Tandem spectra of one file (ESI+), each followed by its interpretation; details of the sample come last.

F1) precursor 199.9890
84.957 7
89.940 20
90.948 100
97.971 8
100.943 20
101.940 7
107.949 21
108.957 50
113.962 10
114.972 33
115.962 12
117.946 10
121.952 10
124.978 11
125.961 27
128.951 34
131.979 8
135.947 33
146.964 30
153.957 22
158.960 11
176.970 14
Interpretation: Likely inorganic or metal-containing ion. This scan alone may not settle the call. Retention 10.2 min.

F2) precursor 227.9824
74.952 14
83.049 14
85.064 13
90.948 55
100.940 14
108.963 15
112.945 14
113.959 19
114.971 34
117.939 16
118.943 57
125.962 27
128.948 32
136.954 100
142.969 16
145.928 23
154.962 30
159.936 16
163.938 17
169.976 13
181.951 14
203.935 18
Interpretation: Likely inorganic or metal-containing ion. This scan alone may not settle the call. Retention 10.2 min.

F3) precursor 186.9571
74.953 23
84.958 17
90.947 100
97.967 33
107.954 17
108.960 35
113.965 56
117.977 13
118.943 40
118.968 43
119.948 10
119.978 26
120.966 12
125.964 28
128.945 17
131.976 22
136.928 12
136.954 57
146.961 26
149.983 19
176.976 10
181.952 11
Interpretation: Likely inorganic or metal-containing ion. Retention 10.2 min.

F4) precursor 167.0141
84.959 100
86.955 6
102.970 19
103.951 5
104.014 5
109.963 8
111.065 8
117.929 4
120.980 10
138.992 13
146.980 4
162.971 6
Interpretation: Likely inorganic or metal-containing ion. Retention 10.2 min.

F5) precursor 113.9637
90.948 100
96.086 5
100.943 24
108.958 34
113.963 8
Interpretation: Reads as iron adduct ion (FeC2H4NO+). Retention 10.3 min.

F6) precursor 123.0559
78.035 15 C5H4N+ (loss of CH3NO)
79.041 3
80.049 88 C5H6N+ (loss of HNCO)
81.053 4
81.070 2
83.060 3
95.086 4
96.044 42 C5H6NO+ (loss of HCN)
97.065 4
105.032 4
105.046 3
105.069 3
106.030 4 C6H4NO+ (loss of NH3)
117.951 5
119.061 5
123.056 100 C6H7N2O+ (precursor)
Interpretation: [M+H]+ of C6H6N2O, probably Nicotinamide, NC(=O)c1cccnc1. Retention 10.4 min.
Possible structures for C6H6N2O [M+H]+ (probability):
  Nicotinamide, NC(=O)c1cccnc1: 89%
  not listed: 11%

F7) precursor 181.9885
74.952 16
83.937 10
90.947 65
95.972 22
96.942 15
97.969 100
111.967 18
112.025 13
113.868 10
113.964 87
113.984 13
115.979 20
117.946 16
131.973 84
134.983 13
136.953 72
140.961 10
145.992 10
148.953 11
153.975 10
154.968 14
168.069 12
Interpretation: Likely inorganic or metal-containing ion. Retention 10.4 min.

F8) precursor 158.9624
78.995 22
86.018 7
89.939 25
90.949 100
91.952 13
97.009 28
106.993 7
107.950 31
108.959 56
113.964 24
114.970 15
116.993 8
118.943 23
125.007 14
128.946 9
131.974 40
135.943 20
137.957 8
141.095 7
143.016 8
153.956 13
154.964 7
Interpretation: Likely inorganic or metal-containing ion. Retention 10.5 min.

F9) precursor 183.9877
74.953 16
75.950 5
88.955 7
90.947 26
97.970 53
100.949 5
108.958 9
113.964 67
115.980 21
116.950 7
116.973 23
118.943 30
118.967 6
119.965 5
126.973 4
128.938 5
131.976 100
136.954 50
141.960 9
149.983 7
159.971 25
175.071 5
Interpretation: Likely inorganic or metal-containing ion. Retention 10.5 min.

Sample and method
Instrument: maXis
Study design: Mice were infected with Trypanosoma cruzi strains and hearts were sampled during acute and chronic infection alongside uninfected age-matched controls. Hearts were divided into sections from base to apex and extracted with aqueous and organic solvents to map metabolite changes in Chagas disease.
Run type: pooled QC
Data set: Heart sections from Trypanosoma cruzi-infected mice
